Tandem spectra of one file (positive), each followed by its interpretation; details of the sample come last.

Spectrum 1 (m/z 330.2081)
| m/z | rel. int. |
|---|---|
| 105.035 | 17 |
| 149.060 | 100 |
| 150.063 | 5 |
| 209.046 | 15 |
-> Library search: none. Candidate ion formulas, none certain: C20H28NO3+ (59% of fragment height). Retention time: 369 s.

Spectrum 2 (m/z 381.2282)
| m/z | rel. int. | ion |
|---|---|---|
| 167.034 | 48 | C8H7O4+ |
| 179.035 | 4 | C9H7O4+ |
| 221.081 | 36 | C12H13O4+ |
| 222.085 | 5 |  |
| 223.097 | 29 | C12H15O4+ |
| 239.092 | 100 | C12H15O5+ |
| 240.095 | 13 |  |
-> C21H33O6+; most likely C21H32O6 as [M+H]+. No structure assigned. (p = 0.83). Retention time: 395 s.

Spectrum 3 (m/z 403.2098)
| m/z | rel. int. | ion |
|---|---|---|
| 205.050 | 16 | C11H9O4+ |
| 260.066 | 100 | C12H13NaO5+• |
| 261.068 | 9 |  |
| 261.108 | 7 |  |
| 314.118 | 6 |  |
| 316.130 | 18 | C16H21NaO5+• |
| 329.135 | 21 |  |
| 330.140 | 6 |  |
| 332.124 | 6 |  |
| 334.135 | 9 |  |
| 384.328 | 5 |  |
| 385.197 | 12 |  |
-> C21H32NaO6+; most likely C21H32O6 as [M+Na]+. No structure assigned. Another ion of the same compound would help confirm this. (p = 0.77). Retention time: 396 s.

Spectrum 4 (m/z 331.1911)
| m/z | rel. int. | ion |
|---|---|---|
| 105.034 | 26 | C7H5O+ |
| 131.084 | 11 |  |
| 145.099 | 7 |  |
| 149.059 | 100 | C9H9O2+ |
| 149.133 | 14 | C11H17+ |
| 150.063 | 9 |  |
| 153.053 | 9 |  |
| 159.082 | 13 | C11H11O+ |
| 173.133 | 23 | C13H17+ |
| 177.055 | 14 | C10H9O3+ |
| 191.145 | 8 |  |
| 195.066 | 9 | C10H11O4+ |
| 201.127 | 61 |  |
| 202.131 | 9 |  |
| 225.126 | 12 |  |
| 253.122 | 12 | C17H17O2+ loss of C3H10O2 |
| 295.172 | 12 | C20H23O2+ loss of 2 H2O |
| 313.181 | 13 | C20H25O3+ loss of H2O |
-> C20H27O4+; most likely C20H26O4 as [M+H]+. No structure assigned. (p = 0.70). Retention time: 396 s.

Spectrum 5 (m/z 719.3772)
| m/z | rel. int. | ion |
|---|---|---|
| 353.173 | 12 | C20H26NaO4+ |
| 371.184 | 100 | C20H28NaO5+ |
| 372.187 | 23 |  |
-> Ion formula probably C40H56NaO10+. (p = 0.88). Retention time: 405 s.

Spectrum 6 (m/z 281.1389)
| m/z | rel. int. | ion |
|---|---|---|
| 95.086 | 5 | C7H11+ |
| 119.084 | 6 |  |
| 131.004 | 6 |  |
| 133.065 | 60 | C9H9O+ |
| 149.014 | 6 |  |
| 163.041 | 15 |  |
| 163.074 | 19 |  |
| 164.079 | 6 |  |
| 177.096 | 9 |  |
| 205.086 | 100 | C12H13O3+ loss of C3H8O2 |
| 206.090 | 17 |  |
| 207.063 | 11 |  |
| 223.097 | 59 | C12H15O4+ loss of C3H6O |
| 224.099 | 8 |  |
| 225.076 | 6 | C11H13O5+ loss of C4H8 |
-> Ion formula probably C15H21O5+. (p = 0.73). Retention time: 410 s.

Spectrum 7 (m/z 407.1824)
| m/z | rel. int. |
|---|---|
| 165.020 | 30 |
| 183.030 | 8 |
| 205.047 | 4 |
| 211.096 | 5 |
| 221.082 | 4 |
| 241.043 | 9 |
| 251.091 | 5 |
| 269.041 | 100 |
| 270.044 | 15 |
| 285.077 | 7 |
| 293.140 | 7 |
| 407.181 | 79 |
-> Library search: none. Candidate ion formulas, none certain: C20H27N2O7+ (72% of fragment height). If right, neutral C20H26N2O7, [M+H]+. Assuming C20H27N2O7+: assigned ions: 293.140 C16H21O5+, 269.041 C10H9N2O7+, 251.091 C13H15O5+, 221.082 C12H13O4+, 211.096 C11H15O4+, 205.047 C6H9N2O6+, 183.030 C8H7O5+, 165.020 C8H5O4+. Retention time: 423 s.

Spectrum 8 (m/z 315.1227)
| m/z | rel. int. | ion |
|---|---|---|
| 105.035 | 42 | C7H5O+ benzoyl |
| 131.002 | 4 |  |
| 149.060 | 100 | C9H9O2+ |
| 150.064 | 9 |  |
| 214.040 | 4 |  |
| 223.042 | 14 |  |
| 265.004 | 5 |  |
-> [M+H]+ of C18H18O5, probably Diethylene glycol dibenzoate, O=C(OCCOCCOC(=O)c1ccccc1)c1ccccc1. A better scan would help confirm this. (p = 0.77). Retention time: 446 s.
Ranked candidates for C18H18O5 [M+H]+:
- Diethylene glycol dibenzoate, O=C(OCCOCCOC(=O)c1ccccc1)c1ccccc1 77%
- none of these 23%

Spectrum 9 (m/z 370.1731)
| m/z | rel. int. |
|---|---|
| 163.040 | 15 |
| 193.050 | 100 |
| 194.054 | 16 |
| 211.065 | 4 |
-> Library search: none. No confident formula. Retention time: 457 s.

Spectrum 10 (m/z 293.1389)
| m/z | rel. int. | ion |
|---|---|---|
| 131.003 | 5 |  |
| 139.036 | 6 |  |
| 167.034 | 100 | C8H7O4+ |
| 168.035 | 10 |  |
| 175.077 | 13 |  |
| 179.034 | 26 | C9H7O4+ |
| 179.071 | 22 | C10H11O3+ |
| 183.023 | 7 |  |
| 203.073 | 18 |  |
| 206.060 | 7 |  |
| 221.082 | 94 | C12H13O4+ loss of C4H8O |
| 222.086 | 11 |  |
| 223.095 | 13 |  |
| 239.092 | 83 | C12H15O5+ loss of C4H6 |
| 240.096 | 7 |  |
-> Ion formula probably C16H21O5+. (p = 0.51). Retention time: 461 s.

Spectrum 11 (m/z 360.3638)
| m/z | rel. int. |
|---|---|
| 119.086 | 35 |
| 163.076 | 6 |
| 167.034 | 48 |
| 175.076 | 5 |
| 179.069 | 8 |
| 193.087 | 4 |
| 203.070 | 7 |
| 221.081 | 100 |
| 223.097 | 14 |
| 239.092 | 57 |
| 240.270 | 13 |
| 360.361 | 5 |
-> C25H46N+; most likely C25H46N as [M]+. No structure assigned. Some main peaks are unassigned, so the spectrum may be mixed. Retention time: 479 s.

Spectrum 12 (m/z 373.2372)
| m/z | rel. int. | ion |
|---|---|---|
| 175.038 | 21 | C10H7O3+ |
| 193.050 | 100 | C10H9O4+ |
| 194.053 | 11 |  |
| 249.113 | 41 | C14H17O4+ |
| 250.117 | 4 |  |
-> C23H33O4+; most likely C23H32O4 as [M+H]+. No structure assigned. (p = 0.89). Retention time: 480 s.
Ranked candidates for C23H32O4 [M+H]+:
- CC(C)=CCCC(C)=CCc1c(O)c(CC=C(C)C)c(C)c(C(=O)O)c1O 10%
- CC(=O)c1c(O)c(CC=C(C)C)c(O)c(CC=C(C)CCC=C(C)C)c1O (in silico) 6%
- CC(=O)C1=C(O)C(CC=C(C)C)=C(O)C(CC=C(C)C)(CC=C(C)C)C1=O 4%
- none of these 80%

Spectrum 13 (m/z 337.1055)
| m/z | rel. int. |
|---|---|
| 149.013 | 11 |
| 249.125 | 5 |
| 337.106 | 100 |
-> Ion formula probably C18H18NaO5+. Another ion of the same compound would help confirm this. Retention time: 483 s.

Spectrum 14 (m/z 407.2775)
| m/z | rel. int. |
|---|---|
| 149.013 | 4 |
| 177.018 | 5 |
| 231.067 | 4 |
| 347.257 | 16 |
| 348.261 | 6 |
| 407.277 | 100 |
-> Ion formula probably C22H40NaO5+. Retention time: 484 s.

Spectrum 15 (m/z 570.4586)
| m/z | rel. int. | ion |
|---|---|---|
| 89.061 | 53 | C4H9O2+ |
| 133.087 | 100 | C6H13O3+ |
| 177.112 | 43 | C8H17O4+ |
| 327.201 | 12 | C14H31O8+ |
| 371.226 | 70 |  |
| 372.234 | 15 |  |
-> Ion formula probably C29H64NO9+. This spectrum alone may not be enough to confirm it. (p = 0.65). Retention time: 487 s.

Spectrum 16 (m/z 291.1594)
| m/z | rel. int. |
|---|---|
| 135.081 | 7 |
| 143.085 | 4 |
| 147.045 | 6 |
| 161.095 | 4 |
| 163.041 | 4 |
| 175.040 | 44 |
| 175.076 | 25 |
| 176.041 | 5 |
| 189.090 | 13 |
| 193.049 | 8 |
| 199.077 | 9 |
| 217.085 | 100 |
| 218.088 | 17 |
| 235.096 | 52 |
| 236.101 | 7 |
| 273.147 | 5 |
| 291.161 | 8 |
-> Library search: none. No confident formula. Mass differences fit C4H8 to 235.096. Fragments with one fitting formula: 135.081 C9H11O+. Retention time: 490 s.

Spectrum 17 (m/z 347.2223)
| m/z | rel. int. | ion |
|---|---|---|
| 175.039 | 14 | C10H7O3+ |
| 175.076 | 11 | C11H11O2+ |
| 189.091 | 5 | C12H13O2+ |
| 193.049 | 5 | C10H9O4+ |
| 199.075 | 5 |  |
| 217.086 | 80 | C13H13O3+ |
| 218.090 | 9 |  |
| 235.096 | 100 | C13H15O4+ |
| 236.100 | 12 |  |
| 273.150 | 5 | C17H21O3+ loss of C4H10O |
| 291.159 | 25 | C17H23O4+ loss of C4H8 |
-> Tentatively Deoxyhumulone, CC(C)=CCc1c(O)c(CC=C(C)C)c(O)c(C(=O)CC(C)C)c1O or a related isomer (C21H30O4, [M+H]+). (p = 0.51). Retention time: 490 s.
Ranked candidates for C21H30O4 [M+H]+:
- Deoxyhumulone, CC(C)=CCc1c(O)c(CC=C(C)C)c(O)c(C(=O)CC(C)C)c1O 26%
- deoxyadlupulone, CCC(C)C(=O)c1c(O)c(CC=C(C)C)c(O)c(CC=C(C)C)c1O 13%
- none of these 61%

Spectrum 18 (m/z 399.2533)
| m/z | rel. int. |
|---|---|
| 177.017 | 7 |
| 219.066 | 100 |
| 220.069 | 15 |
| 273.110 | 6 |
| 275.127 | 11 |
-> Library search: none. Candidate ion formulas, none certain: C18H40O7P+ (66% of fragment height). Retention time: 517 s.

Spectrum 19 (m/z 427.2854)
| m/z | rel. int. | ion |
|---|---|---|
| 177.019 | 9 | C9H5O4+ |
| 178.025 | 4 |  |
| 195.030 | 15 |  |
| 229.087 | 12 | C14H13O3+ |
| 245.082 | 22 | C14H13O4+ |
| 247.097 | 100 | C14H15O4+ |
| 248.102 | 14 |  |
| 301.143 | 8 | C18H21O4+ |
| 303.159 | 18 | C18H23O4+ |
-> C27H39O4+; most likely C27H38O4 as [M+H]+. No structure assigned. (p = 0.72). Retention time: 526 s.

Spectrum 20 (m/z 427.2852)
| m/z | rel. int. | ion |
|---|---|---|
| 177.018 | 13 | C9H5O4+ |
| 195.029 | 11 |  |
| 229.087 | 10 | C14H13O3+ |
| 247.097 | 100 | C14H15O4+ |
| 248.099 | 15 |  |
| 301.145 | 8 | C18H21O4+ |
| 303.159 | 17 | C18H23O4+ |
| 304.162 | 4 |  |
-> C27H39O4+; most likely C27H38O4 as [M+H]+. No structure assigned. (p = 0.72). Retention time: 546 s.

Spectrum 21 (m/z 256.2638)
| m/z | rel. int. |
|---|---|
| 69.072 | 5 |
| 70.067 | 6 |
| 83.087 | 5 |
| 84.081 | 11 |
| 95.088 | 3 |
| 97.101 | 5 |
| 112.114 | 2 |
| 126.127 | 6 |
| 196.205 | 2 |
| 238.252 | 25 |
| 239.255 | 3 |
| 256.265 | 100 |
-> Ion formula C16H34NO+; adduct and structure open. A better scan would help confirm this. Retention time: 550 s.

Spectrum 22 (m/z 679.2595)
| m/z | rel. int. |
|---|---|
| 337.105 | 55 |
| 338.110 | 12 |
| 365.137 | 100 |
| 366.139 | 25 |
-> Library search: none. Candidate ion formulas, none certain: C31H44NaO15+ (100% of fragment height). Retention time: 557 s.

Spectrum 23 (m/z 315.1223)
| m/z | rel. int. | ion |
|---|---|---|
| 88.078 | 5 |  |
| 105.034 | 34 | C7H5O+ |
| 149.060 | 100 | C9H9O2+ |
| 150.063 | 6 |  |
| 312.327 | 9 |  |
| 313.331 | 16 |  |
-> Likely Diethylene glycol dibenzoate, O=C(OCCOCCOC(=O)c1ccccc1)c1ccccc1 or a close isomer (C18H18O5, [M+H]+). (p = 0.88). Retention time: 562 s.
Ranked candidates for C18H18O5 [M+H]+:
- Diethylene glycol dibenzoate, O=C(OCCOCCOC(=O)c1ccccc1)c1ccccc1 41%
- none of these 59%

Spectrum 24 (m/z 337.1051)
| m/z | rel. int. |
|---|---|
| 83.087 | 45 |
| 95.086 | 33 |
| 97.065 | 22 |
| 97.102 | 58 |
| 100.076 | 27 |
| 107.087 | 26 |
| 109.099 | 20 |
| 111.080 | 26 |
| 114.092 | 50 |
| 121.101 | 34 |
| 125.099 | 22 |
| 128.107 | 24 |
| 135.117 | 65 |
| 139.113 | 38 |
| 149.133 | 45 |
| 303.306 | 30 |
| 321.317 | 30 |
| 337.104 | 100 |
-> Ion formula probably C18H18NaO5+. Retention time: 583 s.

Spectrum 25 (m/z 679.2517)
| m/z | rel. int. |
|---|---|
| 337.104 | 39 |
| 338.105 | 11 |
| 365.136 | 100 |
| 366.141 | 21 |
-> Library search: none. Candidate ion formulas, none certain: C35H39N2O12+ (95% of fragment height). Retention time: 591 s.

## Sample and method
Source given for the study: food metagenome
MS platform: maXis
Preparation in this study: Standard global foodomics ethanol extraction; C18 reversed-phase UHPLC; Bruker maXis Impact QTOF, positive polarity LC-MS/MS.
Extract: ethanol extraction
Method: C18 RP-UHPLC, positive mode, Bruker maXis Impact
Material: Ballast Point Russian Imperial Stout-9.8% ABV
Beverage category: beer
Project: GFOP beverage
